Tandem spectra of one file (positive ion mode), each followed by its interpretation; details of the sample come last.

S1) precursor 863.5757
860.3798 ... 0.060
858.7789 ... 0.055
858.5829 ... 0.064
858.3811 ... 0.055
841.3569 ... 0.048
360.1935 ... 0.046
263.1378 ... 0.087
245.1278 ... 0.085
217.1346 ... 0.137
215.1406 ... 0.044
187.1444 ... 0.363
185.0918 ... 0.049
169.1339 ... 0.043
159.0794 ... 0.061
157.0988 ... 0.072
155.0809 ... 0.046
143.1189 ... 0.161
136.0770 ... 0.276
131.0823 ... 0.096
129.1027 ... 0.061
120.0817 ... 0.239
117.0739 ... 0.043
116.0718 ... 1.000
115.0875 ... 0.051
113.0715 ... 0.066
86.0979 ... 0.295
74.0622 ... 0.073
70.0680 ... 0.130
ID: By mass alone: 143.1189 C7H15N2O+, 136.0770 C8H10NO+, 131.0823 C5H11N2O2+, 120.0817 C8H10N+, 116.0718 C5H10NO2+, 115.0875 C5H11N2O+, 113.0715 C5H9N2O+. Possible markers: 136.0770 (tyrosine immonium), 120.0817 (phenylalanine immonium). Formula: undetermined. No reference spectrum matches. Retention 4.5 min.

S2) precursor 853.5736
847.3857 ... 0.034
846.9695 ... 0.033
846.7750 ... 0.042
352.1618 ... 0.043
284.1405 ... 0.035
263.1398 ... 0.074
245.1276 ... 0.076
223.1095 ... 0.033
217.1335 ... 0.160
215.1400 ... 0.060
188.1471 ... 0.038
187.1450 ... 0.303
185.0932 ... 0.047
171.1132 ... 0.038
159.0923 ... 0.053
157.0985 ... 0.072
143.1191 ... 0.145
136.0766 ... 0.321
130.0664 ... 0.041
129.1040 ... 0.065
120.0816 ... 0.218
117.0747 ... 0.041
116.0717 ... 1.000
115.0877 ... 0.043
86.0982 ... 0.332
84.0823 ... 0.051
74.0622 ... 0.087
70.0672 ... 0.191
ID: By mass alone: 159.0923 C10H11N2+, 157.0985 C7H13N2O2+, 143.1191 C7H15N2O+, 136.0766 C8H10NO+, 120.0816 C8H10N+, 116.0717 C5H10NO2+. Possible markers: 136.0766 (tyrosine immonium), 120.0816 (phenylalanine immonium). Formula: undetermined. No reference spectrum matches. Retention 4.5 min.

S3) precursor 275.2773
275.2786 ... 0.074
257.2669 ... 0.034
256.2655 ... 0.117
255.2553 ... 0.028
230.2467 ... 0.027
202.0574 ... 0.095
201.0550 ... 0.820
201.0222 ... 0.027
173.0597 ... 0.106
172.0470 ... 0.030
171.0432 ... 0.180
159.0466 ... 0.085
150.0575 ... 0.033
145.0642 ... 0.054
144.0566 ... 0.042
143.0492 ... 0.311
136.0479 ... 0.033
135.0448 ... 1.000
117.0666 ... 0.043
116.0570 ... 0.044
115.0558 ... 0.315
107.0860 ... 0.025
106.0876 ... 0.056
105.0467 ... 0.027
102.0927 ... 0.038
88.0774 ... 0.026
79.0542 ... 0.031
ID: Best ion formula, uncertain: C16H36NO2+. The selected precursor is its M+1 isotope peak. Retention 5.4 min.

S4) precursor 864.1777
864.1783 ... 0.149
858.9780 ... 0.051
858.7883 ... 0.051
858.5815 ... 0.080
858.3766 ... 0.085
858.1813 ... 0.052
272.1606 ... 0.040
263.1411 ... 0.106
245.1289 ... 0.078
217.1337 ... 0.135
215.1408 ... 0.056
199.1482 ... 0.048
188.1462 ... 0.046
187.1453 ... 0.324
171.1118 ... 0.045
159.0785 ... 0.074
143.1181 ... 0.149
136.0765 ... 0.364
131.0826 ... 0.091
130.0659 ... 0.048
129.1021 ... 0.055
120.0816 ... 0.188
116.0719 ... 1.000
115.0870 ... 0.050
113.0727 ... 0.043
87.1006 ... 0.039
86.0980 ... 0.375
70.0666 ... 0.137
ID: By mass alone: 136.0765 C8H10NO+, 131.0826 C5H11N2O2+, 120.0816 C8H10N+, 116.0719 C5H10NO2+, 115.0870 C5H11N2O+. Possible markers: 136.0765 (tyrosine immonium), 120.0816 (phenylalanine immonium). Formula: undetermined. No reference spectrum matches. Retention 4.5 min.

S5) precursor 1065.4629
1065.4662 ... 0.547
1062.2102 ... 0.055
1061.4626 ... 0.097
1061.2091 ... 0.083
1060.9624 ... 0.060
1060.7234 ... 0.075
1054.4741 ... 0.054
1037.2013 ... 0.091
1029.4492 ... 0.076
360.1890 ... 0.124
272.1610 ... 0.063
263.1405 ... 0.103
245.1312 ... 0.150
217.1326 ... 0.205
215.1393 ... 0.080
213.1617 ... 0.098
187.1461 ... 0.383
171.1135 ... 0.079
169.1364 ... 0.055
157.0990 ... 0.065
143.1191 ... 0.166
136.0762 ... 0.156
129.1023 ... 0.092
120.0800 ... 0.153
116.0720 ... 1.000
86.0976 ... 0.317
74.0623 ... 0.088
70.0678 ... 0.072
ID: By mass alone: 143.1191 C7H15N2O+, 116.0720 C5H10NO2+, 86.0976 C5H12N+. Possible markers: 86.0976 (leucine or isoleucine immonium). Formula: undetermined. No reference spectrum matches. Retention 4.6 min.

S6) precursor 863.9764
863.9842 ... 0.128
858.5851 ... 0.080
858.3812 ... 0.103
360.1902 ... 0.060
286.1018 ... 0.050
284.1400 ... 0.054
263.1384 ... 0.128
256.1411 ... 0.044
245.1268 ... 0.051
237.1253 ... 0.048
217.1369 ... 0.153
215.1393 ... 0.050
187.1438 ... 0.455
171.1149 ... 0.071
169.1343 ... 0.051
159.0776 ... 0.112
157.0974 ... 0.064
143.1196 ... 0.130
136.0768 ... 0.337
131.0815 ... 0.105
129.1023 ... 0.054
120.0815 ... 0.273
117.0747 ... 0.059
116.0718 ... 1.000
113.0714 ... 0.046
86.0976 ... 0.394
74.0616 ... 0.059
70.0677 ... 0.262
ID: By mass alone: 159.0776 C6H11N2O3+, 136.0768 C8H10NO+, 120.0815 C8H10N+, 116.0718 C5H10NO2+, 86.0976 C5H12N+. Possible markers: 136.0768 (tyrosine immonium), 120.0815 (phenylalanine immonium), 86.0976 (leucine or isoleucine immonium). Formula: undetermined. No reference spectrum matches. Retention 4.5 min.

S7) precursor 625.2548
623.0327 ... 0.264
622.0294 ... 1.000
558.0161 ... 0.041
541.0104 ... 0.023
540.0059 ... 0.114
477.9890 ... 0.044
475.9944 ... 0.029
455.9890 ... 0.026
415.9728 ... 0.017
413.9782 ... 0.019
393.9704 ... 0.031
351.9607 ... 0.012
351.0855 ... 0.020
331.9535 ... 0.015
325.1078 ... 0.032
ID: Best ion formula, uncertain: C36H37N2O8+. Much of the strong signal is not assigned to this ion. Retention 4.9 min.

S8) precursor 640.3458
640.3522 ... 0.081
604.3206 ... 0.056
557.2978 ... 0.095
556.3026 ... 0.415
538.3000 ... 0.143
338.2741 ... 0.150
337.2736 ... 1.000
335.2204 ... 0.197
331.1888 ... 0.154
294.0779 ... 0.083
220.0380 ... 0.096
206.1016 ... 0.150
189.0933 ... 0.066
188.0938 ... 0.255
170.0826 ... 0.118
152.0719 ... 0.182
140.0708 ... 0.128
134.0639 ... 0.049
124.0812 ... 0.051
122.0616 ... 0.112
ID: Likely formula C29H54NO12P ([M+H]+, ion C29H55NO12P+). Class: Glycerophospholipids. Retention 6.2 min.
Assigned peaks: m/z 122.0616 C7H8NO+; m/z 140.0708 C7H10NO2+; m/z 152.0719 C8H10NO2+; m/z 170.0826 C8H12NO3+; m/z 188.0938 C8H14NO4+; m/z 220.0380 C7H11NO5P+; m/z 294.0779 C17H12NO4+; m/z 331.1888 C13H32O7P+; m/z 538.3000 C21H49NO12P+ (loss of C8H6); m/z 640.3522 precursor
Structure candidates for C29H54NO12P [M+H]+, most likely first: CCCCCC=CCC=CCCCCCCCC(=O)OCC(O)COP(=O)(O)OCCNCC1(O)OCC(O)C(O)C1O (44%); CCCCCC=CCC=CCCCCCCCC(=O)OC(CO)COP(=O)(O)OCCNCC1(O)OCC(O)C(O)C1O (27%); Hexosyl LPE 18:2, CCCCCC=CCC=CCCCCCCCC(=O)OC(CO)COP(=O)(O)OCCNC1OC(CO)C(O)C(O)C1O (6%); something else (23%)

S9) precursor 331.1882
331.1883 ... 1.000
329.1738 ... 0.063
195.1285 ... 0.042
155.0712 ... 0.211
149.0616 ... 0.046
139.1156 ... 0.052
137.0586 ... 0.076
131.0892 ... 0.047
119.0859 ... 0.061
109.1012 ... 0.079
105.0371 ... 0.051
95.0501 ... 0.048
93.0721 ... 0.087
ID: Best ion formula, uncertain: C18H28NaO4+. Retention 6.0 min.
Assigned peaks: m/z 95.0501 C6H7O+; m/z 109.1012 C8H13+; m/z 119.0859 C9H11+; m/z 137.0586 C6H10NaO2+ (loss of C12H18O2); m/z 155.0712 C8H11O3+ (loss of C10H17NaO); m/z 331.1883 precursor

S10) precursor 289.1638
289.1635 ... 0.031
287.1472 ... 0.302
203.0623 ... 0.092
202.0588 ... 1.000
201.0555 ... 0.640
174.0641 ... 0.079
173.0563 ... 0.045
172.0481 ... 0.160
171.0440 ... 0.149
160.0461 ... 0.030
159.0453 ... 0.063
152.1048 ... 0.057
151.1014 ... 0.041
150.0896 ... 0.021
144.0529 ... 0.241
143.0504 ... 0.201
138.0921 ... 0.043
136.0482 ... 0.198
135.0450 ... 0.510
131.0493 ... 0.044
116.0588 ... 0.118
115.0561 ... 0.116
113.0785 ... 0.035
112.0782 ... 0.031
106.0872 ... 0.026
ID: Best ion formula, uncertain: C17H22NO3+. The selected precursor is its M+1 isotope peak. Retention 5.6 min.

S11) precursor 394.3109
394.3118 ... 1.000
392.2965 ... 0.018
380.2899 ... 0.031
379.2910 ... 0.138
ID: Composition C27H40NO+; not identified further. Retention 4.5 min.

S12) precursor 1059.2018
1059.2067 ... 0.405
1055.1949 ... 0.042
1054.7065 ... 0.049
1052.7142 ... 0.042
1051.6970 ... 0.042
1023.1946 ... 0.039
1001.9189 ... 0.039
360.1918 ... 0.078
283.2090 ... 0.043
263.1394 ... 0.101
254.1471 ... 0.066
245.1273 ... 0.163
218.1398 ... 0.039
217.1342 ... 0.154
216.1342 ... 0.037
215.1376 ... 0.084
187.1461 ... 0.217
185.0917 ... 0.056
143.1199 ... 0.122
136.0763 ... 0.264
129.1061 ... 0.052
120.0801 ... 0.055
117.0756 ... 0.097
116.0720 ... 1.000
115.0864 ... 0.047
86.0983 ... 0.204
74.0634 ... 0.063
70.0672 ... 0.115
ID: By mass alone: 136.0763 C8H10NO+, 116.0720 C5H10NO2+. Possible markers: 136.0763 (tyrosine immonium). Formula: undetermined. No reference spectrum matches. Retention 4.7 min.

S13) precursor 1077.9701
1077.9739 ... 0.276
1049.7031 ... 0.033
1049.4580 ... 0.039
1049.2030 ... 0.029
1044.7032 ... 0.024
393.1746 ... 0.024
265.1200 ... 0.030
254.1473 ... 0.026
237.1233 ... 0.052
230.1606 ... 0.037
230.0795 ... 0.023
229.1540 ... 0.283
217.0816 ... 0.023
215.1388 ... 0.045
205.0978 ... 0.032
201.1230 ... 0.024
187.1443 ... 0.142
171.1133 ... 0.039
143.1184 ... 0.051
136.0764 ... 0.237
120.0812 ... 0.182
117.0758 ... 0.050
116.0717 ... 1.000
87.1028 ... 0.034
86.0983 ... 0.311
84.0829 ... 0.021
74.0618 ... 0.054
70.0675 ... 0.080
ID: By mass alone: 136.0764 C8H10NO+, 120.0812 C8H10N+, 116.0717 C5H10NO2+. Possible markers: 136.0764 (tyrosine immonium), 120.0812 (phenylalanine immonium). Formula: undetermined. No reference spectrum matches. Retention 4.9 min.

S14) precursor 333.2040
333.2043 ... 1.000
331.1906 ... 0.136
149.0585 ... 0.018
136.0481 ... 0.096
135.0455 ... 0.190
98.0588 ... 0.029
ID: Best ion formula, uncertain: C18H30NaO4+. Retention 6.5 min.

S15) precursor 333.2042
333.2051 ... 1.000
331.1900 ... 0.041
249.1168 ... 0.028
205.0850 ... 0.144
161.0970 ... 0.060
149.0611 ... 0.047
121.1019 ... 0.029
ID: Best ion formula, uncertain: C18H30NaO4+. Retention 5.8 min.
Assigned peaks: m/z 121.1019 C9H13+; m/z 149.0611 C9H9O2+ (loss of C9H21NaO2); m/z 161.0970 C11H13O+ (loss of C7H17NaO3); m/z 205.0850 C10H14NaO3+ (loss of C8H16O); m/z 333.2051 precursor

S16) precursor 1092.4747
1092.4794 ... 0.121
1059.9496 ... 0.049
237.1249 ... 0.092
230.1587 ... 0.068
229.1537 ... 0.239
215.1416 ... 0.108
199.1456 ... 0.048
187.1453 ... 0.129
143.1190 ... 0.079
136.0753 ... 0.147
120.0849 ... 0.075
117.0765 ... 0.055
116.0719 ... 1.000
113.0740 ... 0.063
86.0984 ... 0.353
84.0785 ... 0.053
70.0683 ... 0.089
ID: By mass alone: 143.1190 C7H15N2O+, 116.0719 C5H10NO2+. Formula: undetermined. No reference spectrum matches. Retention 4.9 min.

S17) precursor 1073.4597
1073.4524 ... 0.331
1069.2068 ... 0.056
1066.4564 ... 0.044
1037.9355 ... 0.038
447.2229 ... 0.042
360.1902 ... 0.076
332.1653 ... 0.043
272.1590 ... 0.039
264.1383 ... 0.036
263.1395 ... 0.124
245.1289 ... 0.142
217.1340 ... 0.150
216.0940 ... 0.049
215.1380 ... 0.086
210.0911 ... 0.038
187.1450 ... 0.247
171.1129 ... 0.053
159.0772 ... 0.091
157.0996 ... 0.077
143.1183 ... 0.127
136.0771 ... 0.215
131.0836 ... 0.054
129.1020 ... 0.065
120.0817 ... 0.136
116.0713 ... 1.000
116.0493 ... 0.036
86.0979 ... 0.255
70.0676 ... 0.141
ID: By mass alone: 159.0772 C6H11N2O3+, 136.0771 C8H10NO+, 120.0817 C8H10N+, 116.0713 C5H10NO2+. Possible markers: 136.0771 (tyrosine immonium). Formula: undetermined. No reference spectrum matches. Retention 4.6 min.

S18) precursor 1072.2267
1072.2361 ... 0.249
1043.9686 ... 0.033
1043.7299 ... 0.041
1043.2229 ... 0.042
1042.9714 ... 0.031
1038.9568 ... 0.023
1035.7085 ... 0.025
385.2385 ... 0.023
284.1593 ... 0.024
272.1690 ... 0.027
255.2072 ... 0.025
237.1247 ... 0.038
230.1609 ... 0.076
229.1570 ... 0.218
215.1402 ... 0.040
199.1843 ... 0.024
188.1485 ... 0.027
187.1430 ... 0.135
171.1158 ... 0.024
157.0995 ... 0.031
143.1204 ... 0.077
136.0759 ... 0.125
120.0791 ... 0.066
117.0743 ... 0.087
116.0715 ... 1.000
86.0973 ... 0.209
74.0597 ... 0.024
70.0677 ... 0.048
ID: By mass alone: 116.0715 C5H10NO2+, 86.0973 C5H12N+. Possible markers: 86.0973 (leucine or isoleucine immonium). Formula: undetermined. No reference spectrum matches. Retention 4.8 min.

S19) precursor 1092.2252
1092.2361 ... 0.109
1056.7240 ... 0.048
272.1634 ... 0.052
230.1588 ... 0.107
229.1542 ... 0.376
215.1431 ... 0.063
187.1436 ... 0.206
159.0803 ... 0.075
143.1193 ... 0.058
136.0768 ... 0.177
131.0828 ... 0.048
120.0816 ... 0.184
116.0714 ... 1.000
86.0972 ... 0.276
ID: By mass alone: 143.1193 C7H15N2O+, 136.0768 C8H10NO+, 120.0816 C8H10N+, 116.0714 C5H10NO2+, 86.0972 C5H12N+. Possible markers: 136.0768 (tyrosine immonium), 120.0816 (phenylalanine immonium), 86.0972 (leucine or isoleucine immonium). Formula: undetermined. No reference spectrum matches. Retention 4.8 min.

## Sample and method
Source given for the study: food metagenome
Mass spectrometer: maXis
Preparation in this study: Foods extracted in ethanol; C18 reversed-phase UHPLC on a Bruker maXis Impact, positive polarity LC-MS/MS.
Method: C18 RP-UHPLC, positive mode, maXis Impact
Material: food
Dose: 1x dilution
Extract: ethanol
Data set: FOOD Project - Plate 1
Keywords: Global FoodOmics, plate_1, simple and complex
